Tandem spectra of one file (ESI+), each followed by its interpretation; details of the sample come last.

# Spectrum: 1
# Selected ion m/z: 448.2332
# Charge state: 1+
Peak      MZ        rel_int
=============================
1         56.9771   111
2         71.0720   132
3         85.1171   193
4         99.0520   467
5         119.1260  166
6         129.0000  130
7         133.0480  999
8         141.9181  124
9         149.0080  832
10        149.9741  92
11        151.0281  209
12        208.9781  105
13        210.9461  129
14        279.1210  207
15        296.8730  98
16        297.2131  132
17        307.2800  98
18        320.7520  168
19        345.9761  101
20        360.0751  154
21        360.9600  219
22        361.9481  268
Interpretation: Ion formula probably C24H34NO7+. This scan alone may not settle the call. Observed at 13.0 min.

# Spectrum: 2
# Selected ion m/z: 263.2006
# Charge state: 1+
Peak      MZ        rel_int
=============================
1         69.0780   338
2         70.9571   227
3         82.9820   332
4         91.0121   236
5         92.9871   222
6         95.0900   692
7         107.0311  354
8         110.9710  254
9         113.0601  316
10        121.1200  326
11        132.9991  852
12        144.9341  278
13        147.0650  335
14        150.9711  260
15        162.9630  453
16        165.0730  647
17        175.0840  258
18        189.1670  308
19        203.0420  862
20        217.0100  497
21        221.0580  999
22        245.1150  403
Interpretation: Ion formula probably C17H27O2+. Much of the strong signal is not assigned to this ion. Observed at 13.0 min.

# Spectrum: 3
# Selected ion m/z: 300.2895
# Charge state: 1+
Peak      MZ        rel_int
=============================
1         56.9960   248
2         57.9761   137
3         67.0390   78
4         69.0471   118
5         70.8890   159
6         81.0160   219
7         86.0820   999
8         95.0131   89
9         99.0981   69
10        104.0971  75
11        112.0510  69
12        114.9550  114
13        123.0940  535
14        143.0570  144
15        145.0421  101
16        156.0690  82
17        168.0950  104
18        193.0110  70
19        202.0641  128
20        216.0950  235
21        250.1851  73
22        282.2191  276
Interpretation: Ion formula probably C18H38NO2+. Much of the strong signal is not assigned to this ion. Observed at 12.9 min.

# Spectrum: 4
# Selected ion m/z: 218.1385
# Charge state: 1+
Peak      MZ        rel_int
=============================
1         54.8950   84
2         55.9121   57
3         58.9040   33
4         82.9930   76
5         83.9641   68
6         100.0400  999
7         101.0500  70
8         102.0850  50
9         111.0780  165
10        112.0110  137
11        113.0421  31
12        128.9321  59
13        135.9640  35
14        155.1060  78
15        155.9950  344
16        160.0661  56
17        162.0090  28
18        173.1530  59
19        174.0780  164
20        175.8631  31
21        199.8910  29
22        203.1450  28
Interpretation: Ion formula probably C10H20NO4+. Observed at 13.0 min.
Peaks:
m/z 155.1060 C9H15O2+ (loss of CH5NO2)
m/z 100.0400 C4H6NO2+

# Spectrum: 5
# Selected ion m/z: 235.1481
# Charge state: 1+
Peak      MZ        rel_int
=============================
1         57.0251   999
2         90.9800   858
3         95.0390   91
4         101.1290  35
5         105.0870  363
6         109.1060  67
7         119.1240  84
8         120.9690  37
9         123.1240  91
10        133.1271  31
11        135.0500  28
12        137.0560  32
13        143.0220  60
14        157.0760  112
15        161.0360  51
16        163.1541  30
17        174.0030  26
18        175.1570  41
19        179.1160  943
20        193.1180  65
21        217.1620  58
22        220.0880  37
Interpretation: Ion formula probably C18H19+. This scan alone may not settle the call. Much of the strong signal is not assigned to this ion. Observed at 13.0 min.

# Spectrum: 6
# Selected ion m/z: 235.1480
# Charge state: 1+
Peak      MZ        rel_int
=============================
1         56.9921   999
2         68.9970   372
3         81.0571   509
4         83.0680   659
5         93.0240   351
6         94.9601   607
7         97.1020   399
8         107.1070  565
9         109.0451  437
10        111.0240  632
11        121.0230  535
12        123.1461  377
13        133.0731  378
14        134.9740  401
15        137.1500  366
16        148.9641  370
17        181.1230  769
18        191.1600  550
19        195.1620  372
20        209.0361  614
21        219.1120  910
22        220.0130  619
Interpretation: Ion formula probably C18H19+. This scan alone may not settle the call. Much of the strong signal is not assigned to this ion. Observed at 13.0 min.

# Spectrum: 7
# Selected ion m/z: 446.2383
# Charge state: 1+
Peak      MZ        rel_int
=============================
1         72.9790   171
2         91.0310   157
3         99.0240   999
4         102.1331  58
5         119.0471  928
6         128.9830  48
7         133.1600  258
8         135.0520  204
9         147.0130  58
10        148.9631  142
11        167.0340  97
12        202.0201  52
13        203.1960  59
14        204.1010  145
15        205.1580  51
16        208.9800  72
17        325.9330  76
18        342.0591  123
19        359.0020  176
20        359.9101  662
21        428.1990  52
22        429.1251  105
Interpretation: Ion formula probably C21H36NO9+. This scan alone may not settle the call. Much of the strong signal is not assigned to this ion. Observed at 13.0 min.

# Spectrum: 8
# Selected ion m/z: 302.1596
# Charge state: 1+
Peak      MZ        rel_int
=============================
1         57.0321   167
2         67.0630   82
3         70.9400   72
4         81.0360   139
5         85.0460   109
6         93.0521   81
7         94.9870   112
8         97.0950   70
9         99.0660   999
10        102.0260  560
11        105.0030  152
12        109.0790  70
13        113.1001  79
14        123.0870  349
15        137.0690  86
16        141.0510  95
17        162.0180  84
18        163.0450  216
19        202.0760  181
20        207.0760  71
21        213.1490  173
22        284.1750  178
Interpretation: Ion formula C14H24NO6+; adduct and structure open. This scan alone may not settle the call. Observed at 12.9 min.

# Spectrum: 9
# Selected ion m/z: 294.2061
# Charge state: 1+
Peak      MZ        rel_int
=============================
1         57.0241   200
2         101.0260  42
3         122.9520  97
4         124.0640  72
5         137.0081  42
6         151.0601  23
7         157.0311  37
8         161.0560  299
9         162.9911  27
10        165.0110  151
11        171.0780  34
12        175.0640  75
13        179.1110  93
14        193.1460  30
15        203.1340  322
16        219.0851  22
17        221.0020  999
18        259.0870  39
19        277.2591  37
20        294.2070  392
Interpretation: Ion formula C17H28NO3+; adduct and structure open. This scan alone may not settle the call. Much of the strong signal is not assigned to this ion. Observed at 13.0 min.

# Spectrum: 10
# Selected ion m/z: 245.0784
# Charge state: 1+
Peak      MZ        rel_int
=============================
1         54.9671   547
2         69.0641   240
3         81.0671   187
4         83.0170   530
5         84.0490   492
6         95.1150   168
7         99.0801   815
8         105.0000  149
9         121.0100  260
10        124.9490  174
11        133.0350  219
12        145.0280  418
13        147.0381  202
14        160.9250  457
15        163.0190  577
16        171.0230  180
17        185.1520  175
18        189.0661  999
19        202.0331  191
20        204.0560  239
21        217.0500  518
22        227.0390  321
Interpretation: No formula scored well. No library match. Observed at 13.0 min.

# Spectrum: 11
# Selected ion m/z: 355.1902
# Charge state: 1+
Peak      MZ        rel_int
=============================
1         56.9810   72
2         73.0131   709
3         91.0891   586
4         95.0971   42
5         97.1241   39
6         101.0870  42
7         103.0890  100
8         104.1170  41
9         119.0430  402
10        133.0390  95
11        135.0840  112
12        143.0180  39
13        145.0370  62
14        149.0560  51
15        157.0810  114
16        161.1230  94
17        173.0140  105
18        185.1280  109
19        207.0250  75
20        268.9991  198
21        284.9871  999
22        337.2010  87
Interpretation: Likely siloxane background ion. This scan alone may not settle the call. Observed at 12.9 min.

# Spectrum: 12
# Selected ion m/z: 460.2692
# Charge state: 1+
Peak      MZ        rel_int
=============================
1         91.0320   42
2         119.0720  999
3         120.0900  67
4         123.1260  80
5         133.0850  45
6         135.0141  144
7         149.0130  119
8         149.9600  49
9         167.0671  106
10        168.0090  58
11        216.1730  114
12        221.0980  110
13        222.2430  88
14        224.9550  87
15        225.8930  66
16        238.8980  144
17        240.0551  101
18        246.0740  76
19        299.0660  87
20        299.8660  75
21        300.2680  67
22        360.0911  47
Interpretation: Ion formula probably C26H38NO6+. Observed at 12.9 min.
Peaks:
m/z 300.2680 C21H34N+
m/z 119.0720 C8H9N+•

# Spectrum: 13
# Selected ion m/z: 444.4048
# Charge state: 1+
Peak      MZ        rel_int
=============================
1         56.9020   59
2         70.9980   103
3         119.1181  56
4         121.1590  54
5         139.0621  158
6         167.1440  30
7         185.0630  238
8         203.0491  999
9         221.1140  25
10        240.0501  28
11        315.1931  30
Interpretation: Ion formula probably C26H54NO4+. This scan alone may not settle the call. Observed at 13.0 min.

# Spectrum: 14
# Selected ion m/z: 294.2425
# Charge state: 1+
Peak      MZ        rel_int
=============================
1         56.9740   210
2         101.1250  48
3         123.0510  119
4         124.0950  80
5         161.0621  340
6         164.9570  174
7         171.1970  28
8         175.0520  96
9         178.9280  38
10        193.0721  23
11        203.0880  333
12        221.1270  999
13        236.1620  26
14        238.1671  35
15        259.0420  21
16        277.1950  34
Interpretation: Ion formula probably C18H32NO2+. Much of the strong signal is not assigned to this ion. Observed at 12.9 min.

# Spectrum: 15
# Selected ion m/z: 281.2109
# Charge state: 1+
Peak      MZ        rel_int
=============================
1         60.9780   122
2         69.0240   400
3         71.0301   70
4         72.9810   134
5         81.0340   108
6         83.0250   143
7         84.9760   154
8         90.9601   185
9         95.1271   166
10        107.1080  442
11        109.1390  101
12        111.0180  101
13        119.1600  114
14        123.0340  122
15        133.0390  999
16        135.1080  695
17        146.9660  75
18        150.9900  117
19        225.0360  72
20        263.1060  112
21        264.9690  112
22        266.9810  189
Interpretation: No formula scored well. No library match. Observed at 12.9 min.

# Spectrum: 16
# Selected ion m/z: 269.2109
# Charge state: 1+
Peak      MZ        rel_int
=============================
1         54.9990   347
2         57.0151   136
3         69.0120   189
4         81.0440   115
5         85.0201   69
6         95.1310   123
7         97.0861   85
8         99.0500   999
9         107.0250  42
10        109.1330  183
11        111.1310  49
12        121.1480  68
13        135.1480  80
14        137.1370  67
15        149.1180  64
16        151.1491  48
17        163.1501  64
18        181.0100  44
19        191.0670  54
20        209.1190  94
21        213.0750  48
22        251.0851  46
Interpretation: Ion formula C16H29O3+; adduct and structure open. This scan alone may not settle the call. Much of the strong signal is not assigned to this ion. Observed at 13.0 min.

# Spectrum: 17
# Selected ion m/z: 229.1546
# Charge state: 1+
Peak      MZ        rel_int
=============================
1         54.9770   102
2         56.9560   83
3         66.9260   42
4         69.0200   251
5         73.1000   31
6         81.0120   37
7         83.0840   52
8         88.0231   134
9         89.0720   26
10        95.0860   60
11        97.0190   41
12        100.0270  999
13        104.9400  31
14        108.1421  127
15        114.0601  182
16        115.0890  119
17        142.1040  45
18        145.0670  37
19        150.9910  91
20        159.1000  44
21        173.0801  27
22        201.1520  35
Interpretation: Ion formula probably C11H21N2O3+. Observed at 13.0 min.
Peaks:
m/z 95.0860 C7H11+

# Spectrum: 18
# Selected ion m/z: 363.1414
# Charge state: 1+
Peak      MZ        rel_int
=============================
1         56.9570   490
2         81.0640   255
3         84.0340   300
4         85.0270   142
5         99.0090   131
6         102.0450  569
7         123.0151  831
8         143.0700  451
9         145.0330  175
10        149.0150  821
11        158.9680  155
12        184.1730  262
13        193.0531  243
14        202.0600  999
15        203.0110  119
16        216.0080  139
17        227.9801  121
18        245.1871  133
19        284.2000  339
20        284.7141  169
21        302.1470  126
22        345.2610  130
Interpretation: Ion formula probably C17H24NaO7+. Observed at 13.0 min.

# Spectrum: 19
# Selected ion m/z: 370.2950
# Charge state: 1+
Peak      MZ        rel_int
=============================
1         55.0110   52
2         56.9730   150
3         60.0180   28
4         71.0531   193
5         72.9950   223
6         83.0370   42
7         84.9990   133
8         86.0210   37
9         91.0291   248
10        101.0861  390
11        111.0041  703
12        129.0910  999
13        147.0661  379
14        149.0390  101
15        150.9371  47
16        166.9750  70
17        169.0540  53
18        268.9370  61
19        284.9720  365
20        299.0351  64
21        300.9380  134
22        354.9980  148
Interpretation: Ion formula probably C21H40NO4+. Much of the strong signal is not assigned to this ion. Observed at 13.0 min.

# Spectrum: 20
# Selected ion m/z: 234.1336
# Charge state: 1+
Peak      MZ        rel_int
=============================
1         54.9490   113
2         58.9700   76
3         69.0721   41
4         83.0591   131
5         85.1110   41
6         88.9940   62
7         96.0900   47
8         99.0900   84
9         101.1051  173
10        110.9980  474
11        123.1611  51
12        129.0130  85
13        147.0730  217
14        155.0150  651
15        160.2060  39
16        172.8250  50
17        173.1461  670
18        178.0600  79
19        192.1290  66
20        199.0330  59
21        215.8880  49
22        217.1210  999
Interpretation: Ion formula probably C10H20NO5+. Much of the strong signal is not assigned to this ion. Observed at 13.0 min.

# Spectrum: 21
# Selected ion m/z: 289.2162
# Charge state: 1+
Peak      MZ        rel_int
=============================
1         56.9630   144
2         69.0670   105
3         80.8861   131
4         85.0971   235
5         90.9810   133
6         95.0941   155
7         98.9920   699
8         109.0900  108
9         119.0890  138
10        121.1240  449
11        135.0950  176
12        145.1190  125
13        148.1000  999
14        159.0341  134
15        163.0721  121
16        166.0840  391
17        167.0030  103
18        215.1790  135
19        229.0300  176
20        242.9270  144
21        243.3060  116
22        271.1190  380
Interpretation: Ion formula probably C19H29O2+. Much of the strong signal is not assigned to this ion. Observed at 13.0 min.

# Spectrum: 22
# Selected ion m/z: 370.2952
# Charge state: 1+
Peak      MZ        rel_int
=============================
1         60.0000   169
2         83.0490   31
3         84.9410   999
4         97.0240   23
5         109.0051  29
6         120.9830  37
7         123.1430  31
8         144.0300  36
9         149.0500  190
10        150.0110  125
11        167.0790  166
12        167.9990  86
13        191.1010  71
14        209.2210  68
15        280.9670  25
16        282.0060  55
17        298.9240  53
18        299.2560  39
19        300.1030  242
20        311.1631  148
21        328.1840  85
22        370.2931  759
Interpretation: Ion formula probably C21H40NO4+. This scan alone may not settle the call. Much of the strong signal is not assigned to this ion. Observed at 13.0 min.

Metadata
Organism or sample type: Homo sapiens
Mass spectrometer: Orbitrap Eclipse
Study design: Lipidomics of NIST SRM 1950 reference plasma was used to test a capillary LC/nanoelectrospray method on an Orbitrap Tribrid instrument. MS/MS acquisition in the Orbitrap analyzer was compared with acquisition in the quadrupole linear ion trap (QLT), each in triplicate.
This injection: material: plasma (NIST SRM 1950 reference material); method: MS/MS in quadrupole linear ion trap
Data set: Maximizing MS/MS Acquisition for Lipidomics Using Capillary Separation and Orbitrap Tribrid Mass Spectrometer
